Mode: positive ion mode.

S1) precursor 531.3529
[81.0708;6.0,83.0878;2.9,95.0863;9.1,97.0655;10.3 <C6H9O+>,105.0703;3.3,107.0875;3.7,109.1011;4.3 <C8H13+>,111.0451;2.6,111.0807;4.8 <C7H11O+>,111.1172;4.7 <C8H15+>,113.0940;2.8,119.0849;6.6 <C9H11+>,121.1009;4.1 <C9H13+>,123.0788;2.8,129.1282;5.0,133.1013;9.3 <C10H13+>,135.1170;52.2 <C10H15+>,136.1202;5.5,137.1326;64.5 <C10H17+>,138.1365;9.0,153.1273;100.0 <C10H17O+>,154.1300;9.8,155.1428;9.4 <C10H19O+>,161.1331;45.8,162.1351;4.8,171.1377;58.8 <C10H19O2+>,172.1413;9.2,179.1425;54.2 <C12H19O+>,180.1475;3.9,181.1528;2.9,189.1475;14.0 <C10H21O3+>,197.1530;11.0 <C12H21O2+>,363.1751;2.8,511.3272;3.9,529.3438;3.3,531.3539;26.1 <C28H51O9+ (precursor)>]
Which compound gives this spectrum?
Ion C28H51O9+, likely [M+H]+ of C28H50O9; structure open. Likely class: Fatty Acyls. Estimated probability 0.95. Retention 7.7 min.
Chance of each structure for C28H50O9 [M+H]+: CCCCCCC=CCC(CC(=O)OC(CCCCCCC)CC(=O)O)OC1OC(C)C(O)C(O)C1O (0.30) | CCCCCCC=CCC(CC(=O)O)OC(=O)CC(CCCCCCC)OC1OC(C)C(O)C(O)C1O (in silico) (0.05) | none of these (0.65)

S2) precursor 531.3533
[81.0696;4.5 <C6H9+>,85.0286;5.9 <C4H5O2+>,91.0534;2.4,95.0852;12.6 <C7H11+>,97.0658;4.0,98.0714;2.5,105.0696;6.4 <C8H9+>,107.0872;4.2,109.1011;3.1,111.0807;3.1,115.0751;4.3 <C6H11O2+>,121.1035;3.6,133.1023;10.4,135.1168;28.6 <C10H15+>,136.1199;4.9,137.1325;54.0 <C10H17+>,138.1364;4.6,141.0912;4.5 <C8H13O2+>,151.1478;2.4,152.1516;2.9,153.1269;100.0 <C10H17O+>,154.1320;9.2,155.1429;7.5 <C10H19O+>,161.1317;36.2 <C12H17+>,162.1370;3.8,169.1220;2.3,171.1369;45.7 <C10H19O2+>,172.1412;5.2,179.1424;25.1 <C12H19O+>,180.1464;2.9,189.1466;4.4,197.1509;3.2,232.0603;4.6,242.1561;3.4,511.3366;3.2,531.3506;44.1 <C28H51O9+ (precursor)>]
What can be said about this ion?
Ion C28H51O9+, likely [M+H]+ of C28H50O9; structure open. Estimated probability 0.94. Retention 7.7 min.
Chance of each structure for C28H50O9 [M+H]+: CCCCCCC=CCC(CC(=O)OC(CCCCCCC)CC(=O)O)OC1OC(C)C(O)C(O)C1O (0.30) | CCCCCCC=CCC(CC(=O)O)OC(=O)CC(CCCCCCC)OC1OC(C)C(O)C(O)C1O (in silico) (0.05) | none of these (0.65)

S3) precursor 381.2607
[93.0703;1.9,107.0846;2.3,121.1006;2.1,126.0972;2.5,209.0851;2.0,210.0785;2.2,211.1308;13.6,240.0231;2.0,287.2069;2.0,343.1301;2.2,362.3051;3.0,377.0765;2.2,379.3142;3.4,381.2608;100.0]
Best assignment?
Ion formula probably C20H38NaO5+. This scan alone may not settle the call. Retention 7.8 min.

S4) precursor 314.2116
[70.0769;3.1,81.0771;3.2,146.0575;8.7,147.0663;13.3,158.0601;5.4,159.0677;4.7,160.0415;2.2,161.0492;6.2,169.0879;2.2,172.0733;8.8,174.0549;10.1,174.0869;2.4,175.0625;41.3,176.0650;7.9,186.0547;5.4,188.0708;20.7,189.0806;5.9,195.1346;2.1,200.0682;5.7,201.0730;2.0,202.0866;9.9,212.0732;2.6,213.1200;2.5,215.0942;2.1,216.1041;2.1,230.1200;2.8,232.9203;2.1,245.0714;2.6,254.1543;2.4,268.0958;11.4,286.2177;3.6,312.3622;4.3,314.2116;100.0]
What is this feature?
Likely metal adduct ion. Estimated probability 0.77. Retention 7.8 min.

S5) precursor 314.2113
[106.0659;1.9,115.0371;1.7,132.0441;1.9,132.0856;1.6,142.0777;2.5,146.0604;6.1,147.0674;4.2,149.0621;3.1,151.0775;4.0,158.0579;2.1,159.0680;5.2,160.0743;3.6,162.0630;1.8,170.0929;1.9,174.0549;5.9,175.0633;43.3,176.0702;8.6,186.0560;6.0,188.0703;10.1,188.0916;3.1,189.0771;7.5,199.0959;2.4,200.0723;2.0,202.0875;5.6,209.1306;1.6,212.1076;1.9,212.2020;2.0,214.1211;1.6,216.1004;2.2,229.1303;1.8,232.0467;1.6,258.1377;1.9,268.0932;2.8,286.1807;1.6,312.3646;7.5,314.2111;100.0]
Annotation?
Ion formula C20H28NO2+; adduct and structure open. This scan alone may not settle the call. Retention 7.9 min.

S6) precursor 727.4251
[101.0628;1.0,123.0820;0.9,134.9871;0.9,162.1335;0.9,169.0458;1.3 <C6H10NaO4+>,174.0161;0.8,179.1413;0.9,184.0739;1.7,193.0815;1.0,213.1253;0.8,239.1610;9.1 <C12H24NaO3+>,240.1635;1.2,264.2698;1.0,315.1054;19.9 <C14H19O8+>,316.1092;2.8,329.1586;0.8,333.1120;3.0 <C21H17O4+>,334.1154;1.6,385.2223;0.8,386.2216;0.9,399.2108;0.8,435.3084;22.0 <C26H43O5+>,436.3150;4.7,438.2872;0.9,531.2773;14.6,532.2819;2.8,566.1931;0.8,581.3674;16.4 <C32H53O9+>,582.3682;3.4,583.3740;1.9,587.8920;0.8,589.5153;1.6,621.1341;0.9,709.8353;0.8,725.4266;0.9,727.4246;100.0 <C36H64NaO13+ (precursor)>]
What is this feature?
Ion C36H64NaO13+, likely [M+Na]+ of C36H64O13; structure open. Estimated probability 0.89. Retention 7.9 min.
Chance of each structure for C36H64O13 [M+Na]+: CCCCCCCC=CC(CC(=O)O)OC(=O)CC(CCCCCCCCC)OC1OC(C)C(O)C(O)C1OC1OC(C)C(O)C(O)C1O (in silico) (0.11) | none of these (0.89)

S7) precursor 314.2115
[76.0421;2.4,97.0720;2.4,120.0445;2.1 <C7H6NO+>,133.0880;2.6,139.0729;2.0,146.0606;12.2,151.1118;2.8 <C10H15O+>,152.0751;2.6,158.0620;1.8,159.0657;3.3,160.0393;1.9 <C9H6NO2+>,160.0754;2.3 <C10H10NO+>,163.0589;1.8,174.0517;7.2,175.0623;40.0 <C10H9NO2+•>,176.0650;8.1,186.0916;1.8 <C12H12NO+>,188.0690;13.2 <C11H10NO2+>,189.0843;7.1,190.0807;4.1,192.0666;1.9,198.0931;1.8,200.0679;3.8,202.0879;7.7,203.0983;2.8,211.0773;2.3,214.0936;2.1,216.1035;5.9,232.0614;2.2,243.1481;2.2,250.0704;1.9,253.0717;1.8,255.1299;2.3,268.0951;3.0,312.3608;2.2,314.2110;100.0 <C20H28NO2+ (precursor)>]
Annotation?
Ion formula probably C20H28NO2+. Likely class: Quinolines and derivatives. Estimated probability 0.55. Retention 7.9 min.
Chance of each structure for C20H27NO2 [M+H]+: 1-hydroxy-2-[(Z)-undec-4-enyl]quinolin-4-one, CCCCCCC=CCCCc1cc(=O)c2ccccc2n1O (0.07) | 1-methoxy-3-methyl-2-[(E)-non-2-enyl]quinolin-4-one, CCCCCCC=CCc1c(C)c(=O)c2ccccc2n1OC (0.06) | none of these (0.87)

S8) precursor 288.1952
[110.0702;0.6,130.0660;1.1,133.0524;0.8,146.0587;2.0 <C9H8NO+>,147.0661;3.2,148.0731;0.5,158.0603;1.3 <C10H8NO+>,159.0678;3.5 <C10H9NO+•>,162.0564;0.6,175.0624;22.6 <C10H9NO2+•>,176.0668;4.1,186.0547;6.0,186.0906;1.0 <C12H12NO+>,187.0589;3.5,188.0692;8.7 <C11H10NO2+>,189.0735;2.4,190.0757;0.7,201.0739;0.7,202.0873;1.5,203.0883;0.8,250.1497;0.5,259.1585;0.5,286.1823;2.9,288.1953;100.0 <C18H26NO2+ (precursor)>]
What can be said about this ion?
Ion formula C18H26NO2+; adduct and structure open. This scan alone may not settle the call. Estimated probability 0.96. Retention 7.9 min.

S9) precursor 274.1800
[116.0575;3.9,123.0456;2.8,144.0437;3.6 <C9H6NO+>,155.1190;3.1,159.1145;3.9,167.1163;3.0,171.0817;3.5,174.0555;3.6,175.0627;47.3 <C10H9NO2+•>,176.0675;9.2,183.0800;3.6,188.0732;13.2,189.0756;4.4,199.1267;3.9,200.0695;3.4,202.0882;2.8,206.0775;4.7,215.0872;3.3,238.0710;3.0,259.1660;3.1,260.1580;3.5,272.0918;3.0,272.1999;6.8,274.1800;100.0 <C17H24NO2+ (precursor)>]
What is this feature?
Ion formula probably C17H24NO2+. Estimated probability 0.71. Retention 7.9 min.
Chance of each structure for C17H23NO2 [M+H]+: 1-hydroxy-2-octylquinolin-4-one, CCCCCCCCc1cc(=O)c2ccccc2n1O (0.05) | 3-hydroxy-2-octyl-1H-quinolin-4-one, CCCCCCCCc1nc2ccccc2c(O)c1O (in silico) (0.05) | none of these (0.90)

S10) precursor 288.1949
[146.0599;1.3 <C9H8NO+>,147.0673;2.6,147.1227;0.5,158.0587;1.3 <C10H8NO+>,159.0683;2.3,160.0709;1.2,162.0557;0.8,172.0755;1.1,174.0557;1.4,174.0848;0.5,175.0160;0.9,175.0624;30.4 <C10H9NO2+•>,176.0651;4.6,176.1107;0.9,177.0696;0.8,186.0553;3.4,186.0907;0.7,187.0572;3.9,188.0702;5.2 <C11H10NO2+>,189.0769;2.5,190.0833;0.5,200.0697;0.8,202.0883;0.6,203.0895;0.6,210.0822;0.7,222.1096;0.5,286.1791;5.0,288.1951;100.0 <C18H26NO2+ (precursor)>]
What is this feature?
Ion formula C18H26NO2+; adduct and structure open. This scan alone may not settle the call. Estimated probability 0.96. Retention 7.9 min.

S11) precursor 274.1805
[88.0742;4.5,111.0803;3.4 <C7H11O+>,112.9914;3.7,113.0633;4.0,147.0640;8.8,159.0647;8.8,159.0827;7.5,162.0493;3.6,172.0777;4.2,175.0628;71.4 <C10H9NO2+•>,176.0672;6.9,183.0671;4.1,187.0753;3.1 <C12H11O2+>,188.0715;15.2,189.0758;9.7,191.0558;6.8,202.0853;6.3 <C12H12NO2+>,228.1186;4.5,258.1471;3.1 <C16H20NO2+>,272.2035;4.5,274.1794;100.0 <C17H24NO2+ (precursor)>]
Identity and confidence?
Ion C17H24NO2+, likely [M+H]+ of C17H23NO2; structure open. This scan alone may not settle the call. Estimated probability 0.79. Retention 8.0 min.

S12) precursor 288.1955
[130.0651;1.1 <C9H8N+>,146.0602;1.3 <C9H8NO+>,147.0680;3.9 <C9H9NO+•>,158.0605;1.6,159.0659;1.2,162.0537;1.0 <C9H8NO2+>,172.0723;0.7,174.0563;1.3,175.0626;25.4 <C10H9NO2+•>,176.0654;3.4,177.0672;0.7,186.0545;6.3,186.0891;1.0,187.0580;2.9,188.0690;5.7,189.0770;3.6 <C11H11NO2+•>,200.0697;0.6,202.0845;2.0,286.1796;3.7,288.1946;100.0 <C18H26NO2+ (precursor)>]
What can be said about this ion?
Ion formula C18H26NO2+; adduct and structure open. This scan alone may not settle the call. Estimated probability 0.96. Retention 8.0 min.

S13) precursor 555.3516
[169.0461;6.3 <C6H10NaO4+>,187.0588;4.1 <C8H11O5+>,196.9776;1.2,211.1299;19.1 <C10H20NaO3+>,212.1360;2.8,239.1609;10.1 <C12H24NaO3+>,260.1675;1.7,270.1853;2.2,286.1796;1.9,288.2015;1.1,296.1621;1.2,313.0938;2.5,314.0985;1.3,339.1087;1.2,357.1889;15.4 <C18H29O7+>,358.1912;2.9,368.1890;1.2,385.2182;12.8 <C18H34NaO7+>,387.2349;1.1 <C18H36NaO7+>,409.2922;25.5 <C22H42NaO5+>,410.2972;6.5,411.2092;2.2,411.3039;2.1,413.2230;1.5,425.2298;1.2,429.2518;1.3,437.2209;2.1,451.2342;1.3,465.2527;2.0,535.3382;2.7,536.3419;2.2,537.3417;3.9,538.3543;1.6,539.3594;1.4,553.3453;4.3,555.3508;100.0]
Annotation?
[M+Na]+ of C28H52O9; a weak lead is CCCCCCCCCC(CC(=O)O)OC(=O)CC(CCCCCCC)OC1OC(C)C(O)C(O)C1O or something close to it. Likely class: Fatty Acyls. Estimated probability 0.52. Retention 8.0 min.
Chance of each structure for C28H52O9 [M+Na]+: CCCCCCCCCC(CC(=O)O)OC(=O)CC(CCCCCCC)OC1OC(C)C(O)C(O)C1O (0.40) | CCCCCCCCCC(CC(=O)OC(CCCCCCC)CC(=O)O)OC1OC(C)C(O)C(O)C1O (0.15) | none of these (0.45)

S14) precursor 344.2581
[120.0429;1.0,144.0443;4.1 <C9H6NO+>,147.1169;1.4 <C11H15+>,159.0680;16.4 <C10H9NO+•>,160.0703;6.9,162.0524;6.4,163.0548;1.2,164.0641;2.6,168.0786;1.0,172.0749;3.9 <C11H10NO+>,173.0828;2.6 <C11H11NO+•>,175.0621;2.1 <C10H9NO2+•>,175.1455;1.1,181.0892;1.1,186.0901;4.1 <C12H12NO+>,200.1095;1.8,209.1169;1.2,215.1338;1.3,240.2313;2.3 <C15H30NO+>,285.0498;1.1,286.1243;1.0,303.1609;1.1,326.2429;1.3,327.2500;2.0,342.2408;3.4,344.2576;100.0 <C22H34NO2+ (precursor)>]
Identity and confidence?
Ion formula probably C22H34NO2+. This scan alone may not settle the call. Estimated probability 0.71. Retention 8.0 min.

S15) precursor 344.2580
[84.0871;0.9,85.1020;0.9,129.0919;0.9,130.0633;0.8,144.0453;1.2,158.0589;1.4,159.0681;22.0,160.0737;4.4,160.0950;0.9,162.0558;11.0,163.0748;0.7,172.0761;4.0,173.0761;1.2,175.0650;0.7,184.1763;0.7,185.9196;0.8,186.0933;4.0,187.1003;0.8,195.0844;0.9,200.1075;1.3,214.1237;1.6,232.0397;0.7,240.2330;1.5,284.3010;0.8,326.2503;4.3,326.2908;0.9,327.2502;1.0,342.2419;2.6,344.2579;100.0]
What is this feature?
Ion formula probably C22H34NO2+. This scan alone may not settle the call. Retention 8.0 min.

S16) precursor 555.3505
[169.0469;2.6 <C6H10NaO4+>,170.0515;0.6,172.0764;0.9,187.0568;2.7 <C6H12NaO5+>,211.1299;20.2 <C10H20NaO3+>,212.1342;2.1,239.1620;8.2,244.1306;0.5,253.1429;0.5,268.1678;0.7,270.1866;1.3,286.1837;1.0,298.1837;0.5,313.0980;0.7,357.1880;17.8 <C16H30NaO7+>,358.1929;1.4,359.1945;0.8,385.2208;5.1 <C20H33O7+>,386.2254;2.4,387.2300;0.8,391.2807;0.8,409.2923;24.6,410.2971;6.5,411.2072;4.1,411.3046;1.2,412.2124;0.9,413.2184;1.7,468.2760;0.7,535.3345;0.5,537.3499;1.9,538.3525;0.9,553.3381;0.8,555.3513;100.0 <C28H52NaO9+ (precursor)>]
Which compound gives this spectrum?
[M+Na]+ of C28H52O9; a weak lead is CCCCCCCCCC(CC(=O)O)OC(=O)CC(CCCCCCC)OC1OC(C)C(O)C(O)C1O or something close to it. Estimated probability 0.52. Retention 8.1 min.
Chance of each structure for C28H52O9 [M+Na]+: CCCCCCCCCC(CC(=O)O)OC(=O)CC(CCCCCCC)OC1OC(C)C(O)C(O)C1O (0.40) | CCCCCCCCCC(CC(=O)OC(CCCCCCC)CC(=O)O)OC1OC(C)C(O)C(O)C1O (0.15) | none of these (0.45)

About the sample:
Species: Pseudomonas aeruginosa
Instrument: impact
Strain: PAO1
Medium: LB
Setting: static 24-well plate, 37 C
Time: 72 h
Dataset: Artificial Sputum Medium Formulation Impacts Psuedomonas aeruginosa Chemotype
